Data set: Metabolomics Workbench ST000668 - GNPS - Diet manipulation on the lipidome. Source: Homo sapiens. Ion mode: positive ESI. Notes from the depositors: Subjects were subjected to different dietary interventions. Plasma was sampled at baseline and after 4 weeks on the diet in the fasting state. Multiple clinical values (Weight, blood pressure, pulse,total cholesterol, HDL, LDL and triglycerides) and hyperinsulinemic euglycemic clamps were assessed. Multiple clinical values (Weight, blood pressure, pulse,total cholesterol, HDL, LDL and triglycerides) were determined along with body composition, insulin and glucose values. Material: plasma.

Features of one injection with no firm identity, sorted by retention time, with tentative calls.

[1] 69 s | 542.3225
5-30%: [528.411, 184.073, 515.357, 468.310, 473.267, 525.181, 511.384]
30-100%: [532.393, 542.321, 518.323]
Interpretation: Ion formula probably C26H50NNaO7P+. Another ion of the same compound would help confirm this.

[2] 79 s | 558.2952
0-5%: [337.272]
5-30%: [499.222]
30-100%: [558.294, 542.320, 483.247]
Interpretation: Composition C26H50KNO7P+; not identified further. Another ion of the same compound would help confirm this.

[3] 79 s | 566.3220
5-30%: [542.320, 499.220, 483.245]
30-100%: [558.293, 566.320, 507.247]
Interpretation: Composition C28H50NNaO7P+; not identified further.

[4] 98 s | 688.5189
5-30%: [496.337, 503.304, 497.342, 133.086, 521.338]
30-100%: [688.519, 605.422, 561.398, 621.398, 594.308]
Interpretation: Ion formula probably C34H74NO12+. This scan alone may not settle the call.

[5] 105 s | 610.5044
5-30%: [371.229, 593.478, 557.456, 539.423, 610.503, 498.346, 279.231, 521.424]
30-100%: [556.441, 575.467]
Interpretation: Ion formula probably C36H68NO6+.

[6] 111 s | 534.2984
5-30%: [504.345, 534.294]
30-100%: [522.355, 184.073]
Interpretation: Ion formula probably C24H50KNO7P+. Much of the strong signal is not assigned to this ion.

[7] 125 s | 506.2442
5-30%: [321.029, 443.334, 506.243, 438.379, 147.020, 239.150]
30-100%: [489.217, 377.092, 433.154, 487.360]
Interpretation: C23H42NO7P2+; most likely C23H38O7P2 as [M+NH4]+. No structure assigned. Confidence 0.79.
Fragment ions: 147.020 C5H8O3P+; 321.029 C11H15O7P2+; 377.092 C15H23O7P2+; 433.154 C19H31O7P2+ (loss of C4H11N); 489.217 C23H39O7P2+ (loss of NH3); 506.243 precursor
Structure candidates for C23H38O7P2 [M+NH4]+, most likely first: CC(C)(C)c1cc(C(C)(C)C)c(OP2OCC3(CO2)COP(=O)(O)OC3)c(C(C)(C)C)c1 (in silico) (0.18); other (0.82)

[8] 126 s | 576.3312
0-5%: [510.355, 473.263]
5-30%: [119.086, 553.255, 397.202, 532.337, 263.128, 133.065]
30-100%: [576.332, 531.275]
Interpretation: Precursor loses C2H7N to 531.275. By mass alone: 119.086 C9H11+. No confident formula. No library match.

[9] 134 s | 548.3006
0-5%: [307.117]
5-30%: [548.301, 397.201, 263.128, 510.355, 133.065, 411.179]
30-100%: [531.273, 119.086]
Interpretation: C33H42NO6+; most likely C33H38O6 as [M+NH4]+. No structure assigned. Confidence 0.90.
Fragment ions: 119.086 C9H11+; 133.065 C9H9O+; 263.128 C15H19O4+; 397.201 C24H29O5+; 411.179 C24H27O6+; 531.273 C33H39O6+ (loss of NH3); 548.301 precursor

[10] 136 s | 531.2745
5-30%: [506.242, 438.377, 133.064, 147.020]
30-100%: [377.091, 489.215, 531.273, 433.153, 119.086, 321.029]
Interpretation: Ion formula probably C33H39O6+. Another ion of the same compound would help confirm this. Much of the strong signal is not assigned to this ion.

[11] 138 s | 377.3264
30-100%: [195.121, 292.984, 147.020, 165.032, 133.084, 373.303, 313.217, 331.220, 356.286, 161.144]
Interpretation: Ion formula probably C21H45O5+. This scan alone may not settle the call.

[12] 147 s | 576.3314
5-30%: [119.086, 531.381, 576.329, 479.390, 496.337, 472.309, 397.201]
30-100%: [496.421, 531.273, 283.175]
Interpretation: Precursor loses C2H7N to 531.273. By mass alone: 119.086 C9H11+. No confident formula. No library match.

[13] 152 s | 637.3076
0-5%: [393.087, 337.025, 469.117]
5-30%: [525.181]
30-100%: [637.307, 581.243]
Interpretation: Ion formula probably C33H51O8P2+. Another ion of the same compound would help confirm this. Confidence 0.50.
Fragment ions: 393.087 C15H23O8P2+; 469.117 C21H27O8P2+; 525.181 C25H35O8P2+; 581.243 C29H43O8P2+ (loss of C4H8); 637.307 precursor

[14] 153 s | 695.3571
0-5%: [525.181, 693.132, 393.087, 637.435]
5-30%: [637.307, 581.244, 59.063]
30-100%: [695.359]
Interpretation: Ion formula probably C35H57N2O8P2+. Another ion of the same compound would help confirm this. Confidence 0.72.
Fragment ions: 525.181 C25H35O8P2+; 581.244 C29H43O8P2+; 637.307 C33H51O8P2+ (loss of C2H6N2); 695.359 precursor

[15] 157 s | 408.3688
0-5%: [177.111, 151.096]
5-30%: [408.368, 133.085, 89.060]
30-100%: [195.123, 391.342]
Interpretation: Tentatively 2-[2-[2-(2-tetradecoxyethoxy)ethoxy]ethoxy]ethanol, CCCCCCCCCCCCCCOCCOCCOCCOCCO or a related isomer (C22H46O5, [M+NH4]+). Likely class: Organooxygen compounds. Confidence 0.51.
Fragment ions: 195.123 C8H19O5+; 391.342 C22H47O5+ (loss of NH3); 408.368 precursor
Structure candidates for C22H46O5 [M+NH4]+, most likely first: 2-[2-[2-(2-tetradecoxyethoxy)ethoxy]ethoxy]ethanol, CCCCCCCCCCCCCCOCCOCCOCCOCCO (0.51); other (0.49)

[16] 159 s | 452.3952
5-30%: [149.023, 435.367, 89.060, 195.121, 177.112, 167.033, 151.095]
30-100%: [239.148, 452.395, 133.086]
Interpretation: Tentatively CCCCCCCCCCCCCCOCCOCCOCCOCCOCCO or a related isomer (C24H50O6, [M+NH4]+). Likely class: Organooxygen compounds. Confidence 0.51.
Fragment ions: 239.148 C10H23O6+; 435.367 C24H51O6+ (loss of NH3); 452.395 precursor
Structure candidates for C24H50O6 [M+NH4]+, most likely first: CCCCCCCCCCCCCCOCCOCCOCCOCCOCCO (0.43); CCCCCCCCCCCCC(C)OCCOCCOCCOCCOCCO (in silico) (0.05); other (0.52)

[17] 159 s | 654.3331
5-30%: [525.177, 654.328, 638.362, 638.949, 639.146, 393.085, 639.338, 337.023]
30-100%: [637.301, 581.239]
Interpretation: [M+NH4]+ of C33H50O8P2; best candidate, uncertain: CC(C)(C)c1ccc(OP2(=O)OCC3(CO2)COP(=O)(Oc2ccc(C(C)(C)C)cc2C(C)(C)C)OC3)c(C(C)(C)C)c1. Confidence 0.61.
Fragment ions: 337.023 C11H15O8P2+; 393.085 C15H23O8P2+; 525.177 C25H35O8P2+; 581.239 C29H43O8P2+ (loss of C4H11N); 637.301 C33H51O8P2+ (loss of NH3); 654.328 precursor
Structure candidates for C33H50O8P2 [M+NH4]+, most likely first: CC(C)(C)c1ccc(OP2(=O)OCC3(CO2)COP(=O)(Oc2ccc(C(C)(C)C)cc2C(C)(C)C)OC3)c(C(C)(C)C)c1 (0.61); other (0.39)

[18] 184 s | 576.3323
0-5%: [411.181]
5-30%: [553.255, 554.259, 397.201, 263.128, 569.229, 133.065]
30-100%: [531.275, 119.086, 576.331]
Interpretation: Precursor loses C2H7N to 531.275. By mass alone: 119.086 C9H11+. No confident formula. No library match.

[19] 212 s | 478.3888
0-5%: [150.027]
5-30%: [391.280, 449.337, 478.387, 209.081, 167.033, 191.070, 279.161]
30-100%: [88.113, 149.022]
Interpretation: Ion formula probably C29H52NO4+. This scan alone may not settle the call.

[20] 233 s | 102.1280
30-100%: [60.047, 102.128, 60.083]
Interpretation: Ion formula probably C6H16N+. Much of the strong signal is not assigned to this ion.

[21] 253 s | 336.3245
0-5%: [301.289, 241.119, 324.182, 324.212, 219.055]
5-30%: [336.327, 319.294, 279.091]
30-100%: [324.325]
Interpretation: Ion formula probably C22H42NO+. This scan alone may not settle the call. Confidence 0.79.
Fragment ions: 301.289 C22H37+ (loss of H2O + NH3); 336.327 precursor

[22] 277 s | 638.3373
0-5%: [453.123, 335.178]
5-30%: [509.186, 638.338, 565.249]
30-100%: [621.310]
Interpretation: Ion formula probably C33H54NO7P2+. Confidence 0.59.
Fragment ions: 453.123 C21H27O7P2+; 509.186 C25H35O7P2+; 565.249 C29H43O7P2+ (loss of C4H11N); 621.310 C33H51O7P2+ (loss of NH3); 638.338 precursor
Structure candidates for C33H50O7P2 [M+NH4]+, most likely first: CC(C)(C)c1ccc(OP2OCC3(CO2)COP(=O)(Oc2ccc(C(C)(C)C)cc2C(C)(C)C)OC3)c(C(C)(C)C)c1 (0.39); other (0.61)

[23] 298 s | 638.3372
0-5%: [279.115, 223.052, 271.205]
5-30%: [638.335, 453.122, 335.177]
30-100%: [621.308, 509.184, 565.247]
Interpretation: Ion formula probably C33H54NO7P2+. Confidence 0.59.
Fragment ions: 279.115 C15H20O3P+; 453.122 C21H27O7P2+; 509.184 C25H35O7P2+; 565.247 C29H43O7P2+ (loss of C4H11N); 621.308 C33H51O7P2+ (loss of NH3); 638.335 precursor
Structure candidates for C33H50O7P2 [M+NH4]+, most likely first: CC(C)(C)c1ccc(OP2OCC3(CO2)COP(=O)(Oc2ccc(C(C)(C)C)cc2C(C)(C)C)OC3)c(C(C)(C)C)c1 (0.39); other (0.61)

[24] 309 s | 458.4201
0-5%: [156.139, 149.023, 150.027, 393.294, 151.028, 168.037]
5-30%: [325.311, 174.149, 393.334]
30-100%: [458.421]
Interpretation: Ion formula probably C27H56NO4+. Confidence 0.75.
Fragment ions: 156.139 C9H18NO+; 174.149 C9H20NO2+; 325.311 C21H41O2+; 458.421 precursor

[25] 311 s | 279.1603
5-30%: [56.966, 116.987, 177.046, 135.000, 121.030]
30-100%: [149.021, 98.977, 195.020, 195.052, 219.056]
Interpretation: Composition C16H23O4+; not identified further. Much of the strong signal is not assigned to this ion.

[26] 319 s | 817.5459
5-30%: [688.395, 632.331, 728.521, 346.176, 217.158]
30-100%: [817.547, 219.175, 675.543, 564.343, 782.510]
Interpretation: C48H73N4O7+; most likely C48H69N3O7 as [M+NH4]+. No structure assigned. Confidence 0.72.
Fragment ions: 217.158 C15H21O+; 219.175 C15H23O+; 346.176 C18H24N3O4+; 564.343 C33H46N3O5+; 632.331 C36H46N3O7+; 688.395 C40H54N3O7+; 782.510 C48H68N3O6+ (loss of H2O + NH3); 817.547 precursor
Structure candidates for C48H69N3O7 [M+NH4]+, most likely first: CC(C)(C)c1cc(Cn2c(=O)n(Cc3cc(C(C)(C)C)c(O)c(C(C)(C)C)c3)c(=O)n(C(O)c3cc(C(C)(C)C)c(O)c(C(C)(C)C)c3)c2=O)cc(C(C)(C)C)c1O (in silico) (0.12); CC(C)(C)c1cc(Cn2c(=O)n(Cc3cc(C(C)(C)C)c(O)c(C(C)(C)C)c3)c(=O)n(Cc3cc(C(C)(C)C)c(O)c(C(C)(C)CO)c3)c2=O)cc(C(C)(C)C)c1O (in silico) (0.04); other (0.84)

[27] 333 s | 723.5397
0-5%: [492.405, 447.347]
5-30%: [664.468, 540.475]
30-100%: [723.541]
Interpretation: A weak lead: SM 34:2;O2, C39H77N2O6P, [M+Na]+. Confidence 0.56.
Fragment ions: 664.468 C36H68NNaO6P+ (loss of C3H9N); 723.541 precursor

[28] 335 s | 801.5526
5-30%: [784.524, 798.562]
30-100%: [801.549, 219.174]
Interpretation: [M+NH4]+ of C48H69N3O6; best candidate, uncertain: Irganox 3114, CC(C)(C)c1cc(Cn2c(=O)n(Cc3cc(C(C)(C)C)c(O)c(C(C)(C)C)c3)c(=O)n(Cc3cc(C(C)(C)C)c(O)c(C(C)(C)C)c3)c2=O)cc(C(C)(C)C)c1O. Confidence 0.64.
Fragment ions: 219.174 C15H23O+; 784.524 C48H70N3O6+ (loss of NH3); 801.549 precursor
Structure candidates for C48H69N3O6 [M+NH4]+, most likely first: Irganox 3114, CC(C)(C)c1cc(Cn2c(=O)n(Cc3cc(C(C)(C)C)c(O)c(C(C)(C)C)c3)c(=O)n(Cc3cc(C(C)(C)C)c(O)c(C(C)(C)C)c3)c2=O)cc(C(C)(C)C)c1O (0.64); other (0.36)

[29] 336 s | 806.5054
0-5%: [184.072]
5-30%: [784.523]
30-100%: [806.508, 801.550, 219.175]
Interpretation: Ion formula probably C48H69N3NaO6+.

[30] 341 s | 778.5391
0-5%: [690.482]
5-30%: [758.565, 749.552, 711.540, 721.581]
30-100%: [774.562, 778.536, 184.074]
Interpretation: Composition C44H77NO8P+; not identified further. Much of the strong signal is not assigned to this ion.

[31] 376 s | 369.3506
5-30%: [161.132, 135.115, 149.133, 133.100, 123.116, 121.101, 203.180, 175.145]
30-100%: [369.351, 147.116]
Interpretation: Tentatively 5beta-cholestane-3alpha,7alpha-diol, CC(C)CCCC(C)C1CCC2C3C(O)CC4CC(O)CCC4(C)C3CCC12C or a related isomer (C27H48O2, [M+H-2H2O]+). Confidence 0.51.
Fragment ions: 121.101 C9H13+; 133.100 C10H13+; 147.116 C11H15+; 149.133 C11H17+; 161.132 C12H17+; 203.180 C15H23+; 369.351 precursor
Structure candidates for C27H48O2 [M+H-2H2O]+, most likely first: 5-beta-cholestan-3-beta,6-beta-diol, CC(C)CCCC(C)C1CCC2C3CC(O)C4CC(O)CCC4(C)C3CCC12C (0.13); CC(C)CCCC(C)C1CCC2C3CCC4CC(O)CC(O)C4(C)C3CCC12C (0.06); 5beta-cholestane-3alpha,7alpha-diol, CC(C)CCCC(C)C1CCC2C3C(O)CC4CC(O)CCC4(C)C3CCC12C (0.05); 5alpha-Hydroxycholesterol, CC(C)CCCC(C)C1CCC2C3CCC4(O)CC(O)CCC4(C)C3CCC12C (0.05); other (0.71)

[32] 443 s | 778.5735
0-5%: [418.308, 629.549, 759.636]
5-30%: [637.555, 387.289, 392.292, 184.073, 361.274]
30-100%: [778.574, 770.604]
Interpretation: Composition C45H81NO7P+; not identified further. Likely class: Glycerophospholipids. Confidence 0.90.
Fragment ions: 184.073 C5H15NO4P+; 361.274 C23H37O3+; 387.289 C25H39O3+; 629.549 C41H73O4+; 637.555 C43H73O3+; 778.574 precursor

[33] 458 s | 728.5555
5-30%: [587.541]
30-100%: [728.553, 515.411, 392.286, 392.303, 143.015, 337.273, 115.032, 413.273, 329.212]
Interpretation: Likely the lipid PE O-36:3 (C41H78NO7P, [M+H]+). Confidence 0.71.
Fragment ions: 329.212 C21H29O3+; 337.273 C21H37O3+; 587.541 C39H71O3+; 728.553 precursor

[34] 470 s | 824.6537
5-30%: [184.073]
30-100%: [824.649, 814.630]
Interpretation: Ion formula probably C48H91NO7P+.
